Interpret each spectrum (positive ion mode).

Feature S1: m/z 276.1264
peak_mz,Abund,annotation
135.080,1.00,C9H11O+
163.075,0.47,C10H11O2+
121.064,0.26,C8H9O+
93.069,0.25,C7H9+
107.049,0.20,C7H7O+
117.069,0.19,C9H9+
91.054,0.17,C7H7+
181.085,0.15,C10H13O3+ (loss of C2H9NOS)
107.086,0.11,C8H11+
136.083,0.10,
145.064,0.09,C10H9O+
105.069,0.09,C8H9+
125.059,0.08,C7H9O2+
153.091,0.07,C9H13O2+
148.111,0.07,
79.054,0.07,C6H7+
120.081,0.06,
147.081,0.05,C10H11O+
-> Best ion formula, uncertain: C12H22NO4S+. Confidence 0.66. RT 2.7 min.

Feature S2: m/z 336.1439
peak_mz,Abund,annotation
125.023,1.00,C6H5O3+
85.028,0.92,C4H5O2+
175.039,0.42,C10H7O3+
193.049,0.32,C10H9O4+
277.071,0.21,C14H13O6+ (loss of C3H9N)
336.145,0.18,C17H22NO6+ (precursor)
144.102,0.17,C7H14NO2+
209.044,0.11,C10H9O5+
126.025,0.06,
176.042,0.05,
161.096,0.05,C11H13O+
91.053,0.05,C7H7+
120.081,0.05,C8H10N+
137.059,0.04,C8H9O2+
177.091,0.04,
147.042,0.04,
86.030,0.03,
97.029,0.03,
-> C17H22NO6+; most likely C17H21NO6 as [M+H]+. No structure assigned. Confidence 0.78. RT 3.3 min.
Possible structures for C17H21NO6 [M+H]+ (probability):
  C[N+](C)(C)CC(CC(=O)[O-])OC(=O)c1ccc(Cc2ccco2)o1 (in silico), p=0.17
  C[N+](C)(C)CC(CC(=O)[O-])OC(=O)C=CC=CC(=O)c1ccco1 (in silico), p=0.03
  not listed, p=0.80

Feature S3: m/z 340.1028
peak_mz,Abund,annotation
164.070,1.00,C9H10NO2+
141.018,0.19,C6H5O4+
147.043,0.13,C9H7O2+
136.076,0.13,C8H10NO+
165.074,0.12,
146.061,0.06,C9H8NO+
85.029,0.06,
148.076,0.05,C9H10NO+
95.012,0.04,C5H3O2+
167.072,0.04,
113.024,0.04,
149.047,0.04,
166.085,0.04,
137.058,0.03,
162.056,0.03,
119.049,0.03,
179.072,0.03,
188.078,0.03,
-> C15H18NO8+; most likely C15H17NO8 as [M+H]+. No structure assigned. Class: Organooxygen compounds. Confidence 0.90. RT 2.6 min.
Possible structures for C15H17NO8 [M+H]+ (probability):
  O=C1CCc2cc(OC3OC(C(=O)O)C(O)C(O)C3O)ccc2N1, p=0.28
  C=CC(=O)Nc1ccc(OC2OC(C(=O)O)C(O)C(O)C2O)cc1, p=0.04
  5-Hydroxy-6-methoxyindole glucuronide, COc1cc2[nH]ccc2cc1OC1OC(C(=O)O)C(O)C(O)C1O, p=0.04
  not listed, p=0.64

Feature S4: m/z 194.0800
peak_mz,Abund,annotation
149.108,1.00,
121.028,0.83,C7H5O2+ (loss of C3H7NO)
105.033,0.53,C7H5O+ (loss of C3H7NO2)
123.091,0.28,
149.059,0.18,C9H9O2+ (loss of CH3NO)
77.038,0.16,C6H5+
117.032,0.15,
95.049,0.15,C6H7O+ (loss of C4H5NO2)
122.085,0.15,
134.037,0.14,C8H6O2+•
138.067,0.11,C8H10O2+•
89.039,0.10,C7H5+
121.074,0.10,
177.054,0.09,C10H9O3+ (loss of NH3)
107.060,0.08,
136.098,0.08,
105.068,0.08,
150.111,0.07,
-> Best ion formula, uncertain: C10H12NO3+. Confidence 0.80. RT 2.6 min.

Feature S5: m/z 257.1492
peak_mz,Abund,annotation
130.050,1.00,C5H8NO3+
84.044,0.53,C4H6NO+
147.077,0.15,C5H11N2O3+
111.080,0.12,C7H11O+
129.066,0.09,C5H9N2O2+
131.053,0.07,
83.087,0.05,
83.061,0.05,C4H7N2+
101.070,0.04,C4H9N2O+
128.105,0.04,
169.078,0.04,
102.054,0.04,
161.096,0.03,
93.071,0.03,
193.079,0.03,
85.049,0.03,
135.081,0.02,
107.084,0.02,
-> C12H21N2O4+; most likely C12H20N2O4 as [M+H]+. No structure assigned. Class: Carboxylic acids and derivatives. Confidence 0.71. RT 2.9 min.
Possible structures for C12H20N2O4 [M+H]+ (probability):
  N(2)-[(2E)-3-methylhex-2-enoyl]-glutamine, CCCC(C)=CC(=O)NC(CCC(N)=O)C(=O)O, p=0.17
  5-amino-2-(hept-2-enoylamino)-5-oxopentanoic acid, CCCCC=CC(=O)NC(CCC(N)=O)C(=O)O (in silico), p=0.06
  not listed, p=0.77

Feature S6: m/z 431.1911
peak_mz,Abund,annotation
177.054,1.00,C10H9O3+
237.149,0.84,C14H21O3+
219.137,0.35,C14H19O2+
177.090,0.27,C11H13O2+
137.059,0.25,C8H9O2+
237.078,0.25,
255.067,0.23,
235.133,0.22,C14H19O3+
256.097,0.20,
141.017,0.18,C6H5O4+
294.166,0.17,
257.080,0.16,
195.101,0.15,C11H15O3+
151.074,0.15,C9H11O2+
147.042,0.14,
181.085,0.13,C10H13O3+
135.079,0.12,C9H11O+
219.097,0.12,
-> C20H31O10+; most likely C20H30O10 as [M+H]+. No structure assigned. Confidence 0.79. RT 3.0 min.

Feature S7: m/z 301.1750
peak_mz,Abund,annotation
161.096,1.00,C11H13O+
119.085,0.88,C9H11+
147.080,0.80,C10H11O+
85.028,0.60,C4H5O2+
143.085,0.38,C11H11+
116.070,0.37,C5H10NO2+
133.101,0.37,C10H13+
158.116,0.36,
105.069,0.35,C8H9+
91.054,0.34,C7H7+
189.090,0.31,C12H13O2+
86.097,0.30,C5H12N+
144.101,0.28,C7H14NO2+
117.069,0.25,C9H9+
207.101,0.21,C12H15O3+ (loss of C2H10N2O2)
171.080,0.21,C12H11O+
129.070,0.20,C10H9+
99.081,0.19,C6H11O+
-> Best ion formula, uncertain: C14H25N2O5+. A better scan would help confirm this. Confidence 0.71. RT 3.3 min.

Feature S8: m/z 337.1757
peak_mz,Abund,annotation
148.075,1.00,C9H10NO+
176.071,0.35,C10H10NO2+
130.065,0.24,C9H8N+
85.029,0.24,C4H5O2+
136.076,0.15,C8H10NO+
337.174,0.14,C17H25N2O5+ (precursor)
144.100,0.13,
149.078,0.11,
278.103,0.07,C14H16NO5+ (loss of C3H9N)
163.077,0.06,
125.022,0.06,
131.069,0.05,
281.105,0.04,
185.044,0.04,
101.024,0.03,
105.068,0.03,
106.066,0.03,
191.104,0.03,
-> Best ion formula, uncertain: C17H25N2O5+. Confidence 0.66. RT 2.9 min.
Possible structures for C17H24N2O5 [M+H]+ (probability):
  C[N+](C)(C)CC(CC(=O)[O-])OC(=O)CCC(=O)Nc1ccccc1 (in silico), p=0.14
  not listed, p=0.86

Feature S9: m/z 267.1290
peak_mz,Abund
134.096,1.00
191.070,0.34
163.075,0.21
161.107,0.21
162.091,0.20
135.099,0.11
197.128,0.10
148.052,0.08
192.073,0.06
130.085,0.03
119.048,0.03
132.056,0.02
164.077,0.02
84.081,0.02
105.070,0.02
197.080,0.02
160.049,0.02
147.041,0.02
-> Low-mass fragments fit 161.107 C10H13N2+. No confident formula. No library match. RT 3.2 min.

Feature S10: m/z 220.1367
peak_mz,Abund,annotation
97.101,1.00,C7H13+
83.085,0.81,C6H11+
125.096,0.66,C8H13O+ (loss of C2H9NOS)
107.085,0.48,C8H11+
81.070,0.41,C6H9+
79.054,0.30,C6H7+
143.106,0.26,C8H15O2+ (loss of C2H7NS)
115.057,0.20,C6H11S+
69.070,0.14,C5H9+
129.071,0.13,
105.069,0.13,C8H9+
91.054,0.13,C7H7+
83.048,0.12,C5H7O+
98.104,0.11,
203.107,0.07,
101.094,0.07,
159.075,0.07,
119.086,0.06,C9H11+
-> Best ion formula, uncertain: C10H22NO2S+. The call may need more than this one scan. Confidence 0.80. RT 3.5 min.

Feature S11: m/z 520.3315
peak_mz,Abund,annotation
147.043,1.00,C9H7O2+
133.085,0.97,C6H13O3+ (*CCOCCOCCO)
89.059,0.65,C4H9O2+ (*CCOCCO)
177.112,0.34,C8H17O4+ (*CCOCCOCCOCCO)
291.132,0.29,
311.161,0.21,
293.148,0.17,
503.309,0.17,C22H47O12+ (loss of NH3)
197.081,0.16,C10H13O4+
329.171,0.14,
346.136,0.14,
161.061,0.13,
342.139,0.12,
343.179,0.12,
344.151,0.12,
347.196,0.11,
201.096,0.09,
346.173,0.09,
-> [M+NH4]+ of C22H46O12, probably undecaethylene glycol, OCCOCCOCCOCCOCCOCCOCCOCCOCCOCCOCCO. Confidence 0.85. RT 3.1 min.
Possible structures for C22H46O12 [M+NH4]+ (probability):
  undecaethylene glycol, OCCOCCOCCOCCOCCOCCOCCOCCOCCOCCOCCO, p=0.85
  not listed, p=0.15

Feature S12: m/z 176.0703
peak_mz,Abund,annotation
130.065,1.00,C9H8N+ indolylmethyl (quinolinium)
103.054,0.13,C8H7+ (loss of C2H3NO2)
131.068,0.10,
117.058,0.02,
105.045,0.01,
-> [M+H]+ of C10H9NO2, probably Indole-3-acetic acid, O=C(O)Cc1c[nH]c2ccccc12. Class: Indoles and derivatives. Confidence 0.71. RT 3.3 min.
Possible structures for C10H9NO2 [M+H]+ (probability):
  Indole-3-acetic acid, O=C(O)Cc1c[nH]c2ccccc12, p=0.71
  not listed, p=0.29

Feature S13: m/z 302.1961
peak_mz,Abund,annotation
81.070,1.00,C6H9+
99.080,0.92,C6H11O+
302.196,0.77,C15H28NO5+ (precursor)
85.027,0.39,C4H5O2+
138.090,0.34,C8H12NO+
144.100,0.25,
159.092,0.19,
132.077,0.18,
208.100,0.16,
130.065,0.15,C9H8N+
243.120,0.13,
95.088,0.13,
215.073,0.11,
187.075,0.11,
145.048,0.10,C6H9O4+
84.080,0.10,C5H10N+
160.076,0.10,C10H10NO+
155.082,0.10,
-> Best ion formula, uncertain: C15H28NO5+. Confidence 0.87. RT 2.7 min.

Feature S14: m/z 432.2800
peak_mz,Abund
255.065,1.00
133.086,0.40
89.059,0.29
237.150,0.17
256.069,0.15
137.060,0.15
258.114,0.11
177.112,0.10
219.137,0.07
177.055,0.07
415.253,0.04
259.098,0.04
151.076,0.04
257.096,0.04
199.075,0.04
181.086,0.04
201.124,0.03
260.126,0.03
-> Ion formula C18H42NO10+; adduct and structure open. Much of the strong signal is not assigned to this ion. RT 2.9 min.

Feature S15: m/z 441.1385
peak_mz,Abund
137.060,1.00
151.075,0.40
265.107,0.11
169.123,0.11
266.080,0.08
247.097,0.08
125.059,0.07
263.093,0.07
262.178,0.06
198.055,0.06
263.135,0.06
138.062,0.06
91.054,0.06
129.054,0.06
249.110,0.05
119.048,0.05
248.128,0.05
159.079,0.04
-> Precursor loses C6H8O6 to 265.107. Low-mass fragments fit 169.123 C10H17O2+, 91.054 C7H7+. No confident formula. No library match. RT 3.1 min.

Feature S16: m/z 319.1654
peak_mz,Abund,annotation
130.065,1.00,C9H8N+
85.028,0.26,C4H5O2+
176.071,0.15,C10H10NO2+
319.167,0.13,C17H23N2O4+ (precursor)
131.068,0.12,
144.102,0.06,C7H14NO2+
260.092,0.04,
128.047,0.02,
146.059,0.02,
137.058,0.02,
258.108,0.02,
168.081,0.02,
317.153,0.02,
232.092,0.01,
119.088,0.01,
147.076,0.01,
148.073,0.01,
214.085,0.01,
-> [M+H]+ of C17H22N2O4; best candidate, uncertain: C[N+](C)(C)CC(CC(=O)[O-])OC(=O)Cc1c[nH]c2ccccc12. Class: Indoles and derivatives. Confidence 0.63. RT 2.8 min.
Possible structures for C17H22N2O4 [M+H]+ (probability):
  C[N+](C)(C)CC(CC(=O)[O-])OC(=O)Cc1c[nH]c2ccccc12, p=0.63
  not listed, p=0.37

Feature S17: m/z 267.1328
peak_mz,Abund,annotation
134.096,1.00,C9H12N+
191.070,0.45,C11H11O3+ (loss of C2H8N2O)
163.075,0.29,C10H11O2+
162.092,0.21,C10H12NO+
161.107,0.16,C10H13N2+
148.051,0.11,C9H8O2+•
135.100,0.11,
197.128,0.07,C10H17N2O2+ (loss of C3H2O2)
192.074,0.06,
84.081,0.05,C5H10N+
132.056,0.04,
197.082,0.03,
160.052,0.03,
164.080,0.03,
130.086,0.02,
119.048,0.02,
133.064,0.02,
120.056,0.02,
-> Best ion formula, uncertain: C13H19N2O4+. The call may need more than this one scan. Confidence 0.79. RT 3.2 min.
Possible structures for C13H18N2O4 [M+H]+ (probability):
  COC(=O)c1cc(NC(CC(C)C)C(=O)O)ccn1, p=0.14
  COC(=O)c1ccc(NC(CC(C)C)C(=O)O)cn1 (in silico), p=0.12
  not listed, p=0.74

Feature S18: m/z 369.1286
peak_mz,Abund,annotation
130.065,1.00,C9H8N+
176.071,0.59,C10H10NO2+
177.054,0.44,C10H9O3+
145.028,0.19,C9H5O2+
131.068,0.09,
149.059,0.09,C9H9O2+
178.056,0.05,
179.069,0.04,
195.063,0.04,
111.045,0.04,
117.033,0.03,
113.023,0.03,
192.066,0.02,
146.031,0.02,
194.081,0.02,
192.103,0.02,
85.029,0.02,
193.049,0.02,
-> C16H21N2O8+; most likely C16H17NO8 as [M+NH4]+. No structure assigned. Confidence 0.78. RT 2.8 min.
Possible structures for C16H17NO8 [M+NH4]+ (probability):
  Indolylacetylglucuronide, O=C(Cc1c[nH]c2ccccc12)OC1OC(C(=O)O)C(O)C(O)C1O, p=0.13
  O=C(O)Cc1cn(C2OC(C(=O)O)C(O)C(O)C2O)c2ccccc12 (in silico), p=0.04
  not listed, p=0.83

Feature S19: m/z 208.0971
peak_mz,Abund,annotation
120.080,1.00,C8H10N+ (loss of C3H4O3)
135.043,0.23,C8H7O2+ (loss of C3H7NO)
107.049,0.16,C7H7O+
91.054,0.15,C7H7+
103.054,0.14,C8H7+
148.075,0.13,C9H10NO+ (loss of C2H4O2)
95.013,0.09,C5H3O2+
130.067,0.08,
93.071,0.08,C7H9+
79.053,0.07,C6H7+
206.156,0.06,
119.087,0.06,
149.060,0.06,C9H9O2+ (loss of C2H5NO)
133.061,0.06,
95.050,0.06,
139.000,0.06,
121.082,0.06,
77.039,0.06,C6H5+
-> C11H14NO3+; most likely C11H13NO3 as [M+H]+. No structure assigned. Confidence 0.85. RT 2.9 min.
Possible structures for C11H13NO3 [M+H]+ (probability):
  N-acetylphenylalanine, CC(=O)NC(Cc1ccccc1)C(=O)O, p=0.28
  (1-formamido-2-phenylethyl) acetate, CC(=O)OC(Cc1ccccc1)NC=O, p=0.04
  not listed, p=0.68

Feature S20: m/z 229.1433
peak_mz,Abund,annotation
147.116,1.00,C11H15+ (loss of CH6O4)
105.070,0.81,C8H9+
165.128,0.54,C11H17O+ (loss of CH2O2 + H2O)
149.096,0.36,C10H13O+ (loss of C2H8O3)
119.085,0.34,C9H11+
93.069,0.32,C7H9+
121.101,0.31,C9H13+
123.117,0.25,C9H15+
109.065,0.19,C7H9O+
107.086,0.19,C8H11+
81.069,0.19,C6H9+
131.084,0.18,
91.053,0.16,C7H7+
95.086,0.15,C7H11+
193.123,0.15,C12H17O2+ (loss of 2 H2O)
175.112,0.14,C12H15O+ (loss of 3 H2O)
106.074,0.12,
79.054,0.12,C6H7+
-> Probably FA 12:2;O2, C12H20O4, as [M+H]+. Confidence 0.72. RT 3.3 min.

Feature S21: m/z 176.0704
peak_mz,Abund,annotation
130.065,1.00,C9H8N+ (loss of CH2O2)
103.053,0.13,C8H7+ (loss of C2H3NO2)
131.069,0.10,
128.049,0.06,C9H6N+ (loss of CH4O2)
134.038,0.05,
117.033,0.05,C8H5O+ (loss of C2H5NO)
89.040,0.04,
95.048,0.03,
117.055,0.03,
115.055,0.02,
133.073,0.02,
132.063,0.02,
91.057,0.02,
94.064,0.02,
-> [M+H]+ of C10H9NO2; best candidate, uncertain: Indole-3-acetic acid, O=C(O)Cc1c[nH]c2ccccc12. Class: Indoles and derivatives. Confidence 0.70. RT 2.8 min.
Possible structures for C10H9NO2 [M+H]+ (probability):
  Indole-3-acetic acid, O=C(O)Cc1c[nH]c2ccccc12, p=0.70
  not listed, p=0.30

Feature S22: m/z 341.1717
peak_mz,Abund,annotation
136.075,1.00,C8H10NO+
164.070,0.26,C9H10NO2+
162.055,0.21,C9H8NO2+
264.088,0.21,
85.029,0.20,C4H5O2+
341.169,0.18,C16H25N2O6+ (precursor)
180.066,0.17,C9H10NO3+
282.097,0.14,C13H16NO6+ (loss of C3H9N)
137.078,0.10,
166.088,0.09,
168.064,0.08,C8H10NO3+
144.100,0.06,
238.109,0.05,
165.073,0.04,
148.075,0.04,C9H10NO+
147.043,0.04,C9H7O2+
163.058,0.04,
141.015,0.03,
-> Best ion formula, uncertain: C16H25N2O6+. Confidence 0.66. RT 2.6 min.

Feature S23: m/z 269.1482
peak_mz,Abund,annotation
134.096,1.00,C9H12N+
130.049,0.75,C5H8NO3+
95.086,0.50,C7H11+
85.028,0.49,C4H5O2+
84.044,0.31,C4H6NO+
161.107,0.21,C10H13N2+
162.091,0.14,C10H12NO+
123.081,0.14,C8H11O+
135.044,0.14,C8H7O2+
147.077,0.12,C5H11N2O3+
135.099,0.09,
197.127,0.07,C10H17N2O2+ (loss of C3H4O2)
140.107,0.07,C8H14NO+
81.070,0.07,C6H9+
129.068,0.07,
131.051,0.06,
213.114,0.05,
144.102,0.05,C7H14NO2+
-> C13H21N2O4+; most likely C13H20N2O4 as [M+H]+. No structure assigned. Confidence 0.74. RT 3.1 min.

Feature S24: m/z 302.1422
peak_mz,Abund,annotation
161.095,1.00,C11H13O+
119.085,0.81,C9H11+
147.080,0.69,C10H11O+
85.029,0.48,C4H5O2+
105.069,0.48,C8H9+
143.085,0.47,C11H11+
133.101,0.30,C10H13+
144.102,0.28,
189.091,0.25,C12H13O2+
131.084,0.25,
91.054,0.23,C7H7+
117.070,0.23,C9H9+
116.070,0.20,
129.070,0.20,C10H9+
145.065,0.19,C10H9O+
158.117,0.14,C8H16NO2+
207.100,0.14,C12H15O3+ (loss of C2H9NOS)
171.078,0.14,
-> Best ion formula, uncertain: C14H24NO4S+. Confidence 0.50. RT 3.3 min.

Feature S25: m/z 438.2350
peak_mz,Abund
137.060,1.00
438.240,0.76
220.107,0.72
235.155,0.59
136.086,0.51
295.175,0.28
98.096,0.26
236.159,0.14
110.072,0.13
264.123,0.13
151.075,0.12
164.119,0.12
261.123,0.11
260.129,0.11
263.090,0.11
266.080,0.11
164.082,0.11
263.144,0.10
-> Precursor loses C8H13NO5 to 235.155. Low-mass fragments fit 136.086 C7H10N3+, 98.096 C6H12N+. No confident formula. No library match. RT 2.9 min.

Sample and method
Organism or sample type: Homo sapiens
Instrument: maXis
Treatment: storage in freezer for 3 months
Material: urine
Dataset: Urine Storage Study 5.16.22
